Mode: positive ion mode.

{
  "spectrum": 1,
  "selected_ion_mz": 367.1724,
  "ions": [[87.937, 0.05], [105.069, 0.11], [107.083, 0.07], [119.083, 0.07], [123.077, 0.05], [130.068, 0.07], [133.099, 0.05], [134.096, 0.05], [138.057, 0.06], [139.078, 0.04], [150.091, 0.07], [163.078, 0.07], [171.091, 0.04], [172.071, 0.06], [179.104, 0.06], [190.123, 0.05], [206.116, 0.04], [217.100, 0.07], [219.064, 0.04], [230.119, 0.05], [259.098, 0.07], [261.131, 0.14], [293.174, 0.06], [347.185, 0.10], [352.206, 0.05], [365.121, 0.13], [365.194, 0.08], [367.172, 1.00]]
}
Ion formula probably C17H28NaO7+. Observed at 2.8 min.

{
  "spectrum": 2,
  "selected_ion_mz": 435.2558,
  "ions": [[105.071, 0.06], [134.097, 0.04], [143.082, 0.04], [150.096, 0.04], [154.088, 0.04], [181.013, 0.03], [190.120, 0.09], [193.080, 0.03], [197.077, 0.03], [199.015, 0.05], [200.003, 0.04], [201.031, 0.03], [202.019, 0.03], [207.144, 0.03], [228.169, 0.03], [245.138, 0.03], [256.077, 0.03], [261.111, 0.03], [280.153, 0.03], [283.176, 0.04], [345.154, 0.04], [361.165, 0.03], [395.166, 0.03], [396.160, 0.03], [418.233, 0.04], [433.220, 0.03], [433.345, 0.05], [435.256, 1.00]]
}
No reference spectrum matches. No formula scored well. Small ions: 134.097 C9H12N+, 105.071 C8H9+. Observed at 2.9 min.

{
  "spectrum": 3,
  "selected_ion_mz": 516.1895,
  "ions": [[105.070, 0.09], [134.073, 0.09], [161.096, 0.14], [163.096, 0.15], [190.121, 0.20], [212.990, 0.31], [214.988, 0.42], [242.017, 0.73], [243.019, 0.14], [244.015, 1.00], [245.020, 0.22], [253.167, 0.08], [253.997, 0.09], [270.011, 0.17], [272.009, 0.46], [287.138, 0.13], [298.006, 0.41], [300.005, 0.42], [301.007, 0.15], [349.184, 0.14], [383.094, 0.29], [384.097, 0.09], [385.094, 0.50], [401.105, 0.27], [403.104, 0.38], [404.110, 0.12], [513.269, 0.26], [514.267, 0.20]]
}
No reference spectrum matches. No formula scored well. Small ions: 105.070 C8H9+. Observed at 2.9 min.

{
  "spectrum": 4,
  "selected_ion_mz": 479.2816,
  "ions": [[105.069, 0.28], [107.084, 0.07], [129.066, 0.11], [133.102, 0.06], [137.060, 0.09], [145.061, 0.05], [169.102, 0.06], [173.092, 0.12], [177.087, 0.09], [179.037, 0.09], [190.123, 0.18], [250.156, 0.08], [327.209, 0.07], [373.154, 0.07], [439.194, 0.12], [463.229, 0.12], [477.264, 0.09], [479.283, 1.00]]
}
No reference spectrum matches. No formula scored well. Small ions: 169.102 C13H13+, 133.102 C10H13+, 129.066 C5H9N2O2+. Observed at 2.9 min.

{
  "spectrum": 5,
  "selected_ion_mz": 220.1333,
  "ions": [[103.056, 0.20], [105.070, 0.92, "C8H9+"], [106.074, 0.12], [117.071, 0.06], [122.096, 0.06, "C8H12N+"], [134.060, 0.04], [188.107, 1.00, "C12H14NO+"], [189.109, 0.19], [202.081, 0.05], [218.120, 0.08], [220.132, 0.62, "precursor"]]
}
Likely formula C13H17NO2 ([M+H]+, ion C13H18NO2+). Observed at 3.0 min.

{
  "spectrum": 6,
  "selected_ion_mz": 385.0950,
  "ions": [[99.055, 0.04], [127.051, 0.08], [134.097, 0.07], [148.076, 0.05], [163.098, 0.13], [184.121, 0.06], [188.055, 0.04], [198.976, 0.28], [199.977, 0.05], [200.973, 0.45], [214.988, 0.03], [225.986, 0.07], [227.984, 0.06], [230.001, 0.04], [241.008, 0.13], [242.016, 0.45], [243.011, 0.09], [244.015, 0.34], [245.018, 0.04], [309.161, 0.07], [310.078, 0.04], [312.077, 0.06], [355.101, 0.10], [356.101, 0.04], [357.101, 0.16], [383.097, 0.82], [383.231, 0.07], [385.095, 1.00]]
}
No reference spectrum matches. No formula scored well. Neutral losses: CO to 357.101. Small ions: 134.097 C9H12N+. Observed at 3.0 min.

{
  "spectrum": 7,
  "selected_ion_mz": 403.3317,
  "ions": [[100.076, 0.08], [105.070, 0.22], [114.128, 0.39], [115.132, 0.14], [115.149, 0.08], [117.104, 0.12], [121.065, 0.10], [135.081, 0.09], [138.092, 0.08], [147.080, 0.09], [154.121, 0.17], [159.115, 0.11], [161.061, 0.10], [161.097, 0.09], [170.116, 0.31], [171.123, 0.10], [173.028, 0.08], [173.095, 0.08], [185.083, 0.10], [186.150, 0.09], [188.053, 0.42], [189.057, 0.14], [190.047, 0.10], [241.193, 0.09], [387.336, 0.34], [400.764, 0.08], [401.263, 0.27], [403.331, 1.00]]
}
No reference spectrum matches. No formula scored well. Small ions: 171.123 C7H15N4O+, 138.092 C8H12NO+, 135.081 C9H11O+, 115.149 C8H19+, 114.128 C7H16N+, 105.070 C8H9+. Observed at 3.1 min.

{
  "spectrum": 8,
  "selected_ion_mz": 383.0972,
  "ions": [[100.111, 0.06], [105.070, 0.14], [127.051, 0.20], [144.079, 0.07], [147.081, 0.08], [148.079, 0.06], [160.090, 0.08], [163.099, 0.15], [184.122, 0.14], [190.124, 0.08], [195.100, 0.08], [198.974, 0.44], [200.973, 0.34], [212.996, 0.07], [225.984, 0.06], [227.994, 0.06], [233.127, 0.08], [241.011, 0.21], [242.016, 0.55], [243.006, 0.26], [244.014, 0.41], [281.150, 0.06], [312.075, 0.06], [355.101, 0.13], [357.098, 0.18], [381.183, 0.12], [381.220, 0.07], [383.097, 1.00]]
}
Likely formula C17H23BrN2O3 ([M+H]+, ion C17H24BrN2O3+). Observed at 3.1 min.

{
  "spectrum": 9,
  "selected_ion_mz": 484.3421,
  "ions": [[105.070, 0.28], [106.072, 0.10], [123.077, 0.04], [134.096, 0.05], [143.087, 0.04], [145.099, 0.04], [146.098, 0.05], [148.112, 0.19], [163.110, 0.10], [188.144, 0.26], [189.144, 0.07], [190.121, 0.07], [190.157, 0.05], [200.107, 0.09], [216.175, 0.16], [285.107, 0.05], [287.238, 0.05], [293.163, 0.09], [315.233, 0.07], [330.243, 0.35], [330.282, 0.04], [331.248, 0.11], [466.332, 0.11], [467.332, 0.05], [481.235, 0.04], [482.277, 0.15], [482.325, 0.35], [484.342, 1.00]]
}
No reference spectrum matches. Formula candidates: C30H46NO4+ (79% of fragment height). Assuming C30H46NO4+: peaks explained: 466.332 C30H44NO3+, 330.243 C21H32NO2+, 315.233 C21H31O2+, 287.238 C20H31O+, 216.175 C15H22N+, 200.107 C13H14NO+, 190.121 C12H16NO+, 188.144 C13H18N+, 148.112 C10H14N+, 134.096 C9H12N+, 105.070 C8H9+. Neutral losses: H2O to 466.332. Observed at 3.2 min.

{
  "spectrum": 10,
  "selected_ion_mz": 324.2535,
  "ions": [[93.070, 0.03, "C7H9+"], [105.070, 0.04, "C8H9+"], [109.099, 0.04], [115.054, 0.03, "C9H7+"], [117.070, 0.18, "C9H9+"], [118.071, 0.03], [119.087, 0.09], [121.101, 0.03, "C9H13+"], [131.085, 0.15, "C10H11+"], [132.087, 0.03], [133.102, 0.14, "C10H13+"], [135.079, 0.03], [135.116, 0.04, "C10H15+"], [137.092, 0.03], [159.115, 0.03], [163.145, 0.05], [173.130, 0.06], [175.147, 0.16, "C13H19+"], [176.151, 0.03], [184.168, 0.03], [191.108, 0.03], [191.145, 0.06], [193.157, 0.06, "C13H21O+"], [288.231, 0.08, "C19H30NO+"], [289.237, 0.03], [306.242, 0.31, "C19H32NO2+"], [307.247, 0.08], [324.254, 1.00, "precursor"]]
}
Likely formula C19H33NO3 ([M+H]+, ion C19H34NO3+). Observed at 3.3 min.

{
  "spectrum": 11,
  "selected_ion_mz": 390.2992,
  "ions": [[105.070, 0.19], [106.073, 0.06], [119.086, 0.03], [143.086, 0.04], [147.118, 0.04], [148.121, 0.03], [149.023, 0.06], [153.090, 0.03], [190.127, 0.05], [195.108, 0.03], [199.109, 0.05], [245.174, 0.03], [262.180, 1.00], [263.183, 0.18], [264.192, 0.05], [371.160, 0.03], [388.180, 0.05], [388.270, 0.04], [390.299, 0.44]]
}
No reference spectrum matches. Formula candidates: C24H40NO3+ (50% of fragment height). Small ions: 105.070 C8H9+. Observed at 3.3 min.

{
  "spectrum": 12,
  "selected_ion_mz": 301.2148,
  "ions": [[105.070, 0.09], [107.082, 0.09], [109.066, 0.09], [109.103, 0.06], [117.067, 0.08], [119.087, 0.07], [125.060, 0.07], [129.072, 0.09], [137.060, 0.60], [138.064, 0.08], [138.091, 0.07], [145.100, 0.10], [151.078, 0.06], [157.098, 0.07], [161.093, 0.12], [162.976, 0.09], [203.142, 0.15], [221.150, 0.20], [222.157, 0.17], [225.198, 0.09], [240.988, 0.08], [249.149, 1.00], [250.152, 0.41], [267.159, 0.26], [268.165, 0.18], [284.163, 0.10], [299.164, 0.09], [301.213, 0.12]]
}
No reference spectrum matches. No formula scored well. Small ions: 125.060 C7H9O2+, 109.066 C7H9O+, 105.070 C8H9+. Observed at 3.5 min.

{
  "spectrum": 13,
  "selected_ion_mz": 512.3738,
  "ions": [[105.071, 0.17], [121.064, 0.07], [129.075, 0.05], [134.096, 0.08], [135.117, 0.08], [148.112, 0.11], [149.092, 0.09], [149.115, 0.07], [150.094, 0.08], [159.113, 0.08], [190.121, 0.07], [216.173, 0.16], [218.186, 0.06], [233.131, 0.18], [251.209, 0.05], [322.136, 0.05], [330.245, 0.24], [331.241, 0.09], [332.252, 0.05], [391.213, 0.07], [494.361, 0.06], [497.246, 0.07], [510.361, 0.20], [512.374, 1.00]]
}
Ion formula probably C32H50NO4+. Observed at 3.5 min.

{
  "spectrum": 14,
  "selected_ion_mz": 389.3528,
  "ions": [[95.085, 0.11, "C7H11+"], [100.076, 0.14, "C5H10NO+"], [107.085, 0.03, "C8H11+"], [109.103, 0.04], [117.102, 0.20, "C5H13N2O+"], [119.085, 0.02, "C9H11+"], [121.100, 0.10, "C9H13+"], [123.117, 0.02, "C9H15+"], [133.101, 0.02, "C10H13+"], [135.083, 0.02], [135.116, 0.02, "C10H15+"], [147.119, 0.02], [149.024, 0.04], [149.132, 0.05, "C11H17+"], [161.137, 0.02], [162.140, 0.04, "C12H18+•"], [169.098, 0.04], [175.151, 0.02], [177.162, 0.03], [191.177, 0.03], [270.093, 0.02], [285.165, 0.03], [371.128, 0.02], [389.354, 1.00, "precursor"]]
}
Ion formula probably C25H45N2O+. Observed at 3.9 min.

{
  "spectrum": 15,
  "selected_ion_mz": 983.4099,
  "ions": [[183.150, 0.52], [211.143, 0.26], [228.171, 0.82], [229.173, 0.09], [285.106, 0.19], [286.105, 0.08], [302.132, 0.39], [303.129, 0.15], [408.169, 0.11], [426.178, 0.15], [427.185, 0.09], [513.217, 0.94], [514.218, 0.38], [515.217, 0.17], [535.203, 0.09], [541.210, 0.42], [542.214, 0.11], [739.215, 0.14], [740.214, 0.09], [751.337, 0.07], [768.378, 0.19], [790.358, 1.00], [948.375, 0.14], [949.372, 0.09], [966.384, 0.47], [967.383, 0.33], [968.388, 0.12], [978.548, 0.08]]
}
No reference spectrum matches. No formula scored well. Neutral losses: NH3 to 966.384, H2O + NH3 to 948.375. Observed at 4.6 min.

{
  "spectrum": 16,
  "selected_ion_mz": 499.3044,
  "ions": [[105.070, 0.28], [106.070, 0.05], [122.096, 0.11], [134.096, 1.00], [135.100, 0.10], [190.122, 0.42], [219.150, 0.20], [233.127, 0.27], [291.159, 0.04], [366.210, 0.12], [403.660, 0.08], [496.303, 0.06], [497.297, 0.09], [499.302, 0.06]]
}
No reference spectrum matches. No formula scored well. Small ions: 134.096 C9H12N+, 122.096 C8H12N+, 105.070 C8H9+. Observed at 4.7 min.

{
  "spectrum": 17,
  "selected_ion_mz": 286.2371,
  "ions": [[95.091, 0.04], [123.115, 0.05], [141.129, 0.07], [155.107, 1.00, "C9H15O2+"], [156.111, 0.07], [159.121, 0.08], [167.105, 0.06], [223.205, 0.22, "C15H27O+"], [224.207, 0.09], [233.189, 0.06, "C16H25O+"], [251.201, 0.26, "C16H27O2+"], [252.202, 0.11], [269.208, 0.11], [270.219, 0.10]]
}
Ion formula probably C16H32NO3+. Observed at 4.9 min.

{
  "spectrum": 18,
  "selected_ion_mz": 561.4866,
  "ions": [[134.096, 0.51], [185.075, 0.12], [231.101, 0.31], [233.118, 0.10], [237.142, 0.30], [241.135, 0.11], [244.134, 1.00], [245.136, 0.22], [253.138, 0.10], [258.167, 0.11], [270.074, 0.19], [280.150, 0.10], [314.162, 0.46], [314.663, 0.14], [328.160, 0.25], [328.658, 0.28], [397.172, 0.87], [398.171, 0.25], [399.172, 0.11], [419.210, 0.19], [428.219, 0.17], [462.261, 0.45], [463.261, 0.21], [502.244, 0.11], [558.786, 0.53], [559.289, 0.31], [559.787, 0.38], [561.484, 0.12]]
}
Ion formula probably C36H65O4+. A better scan would help confirm this. Much of the strong signal is not assigned to this ion. Observed at 5.9 min.

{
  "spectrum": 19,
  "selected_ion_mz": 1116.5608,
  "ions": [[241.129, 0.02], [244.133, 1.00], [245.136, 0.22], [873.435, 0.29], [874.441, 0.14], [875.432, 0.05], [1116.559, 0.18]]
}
[M+H]+ of C57H81N9O10S2; a weak lead is Grassypeptolide E, CCC1N=C(O)C2(C)CSC(=N2)C(Cc2ccccc2)N(C)C(=O)C2CCCN2C(=O)C(C(C)C)N(C)C(=O)C(Cc2ccccc2)OC(=O)C(C)C(C)N=C(O)C(C(C)O)N=C(O)C(CC(C)C)N(C)C(=O)C2CSC1=N2 or something close to it. Observed at 5.9 min.
Possible structures for C57H81N9O10S2 [M+H]+ (probability): Grassypeptolide E, CCC1N=C(O)C2(C)CSC(=N2)C(Cc2ccccc2)N(C)C(=O)C2CCCN2C(=O)C(C(C)C)N(C)C(=O)C(Cc2ccccc2)OC(=O)C(C)C(C)N=C(O)C(C(C)O)N=C(O)C(CC(C)C)N(C)C(=O)C2CSC1=N2 (57%); other (43%)

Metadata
Source: Cyanobacteria
Acquired on: maXis
Study: Cyanobacteria Plate 32 33 34
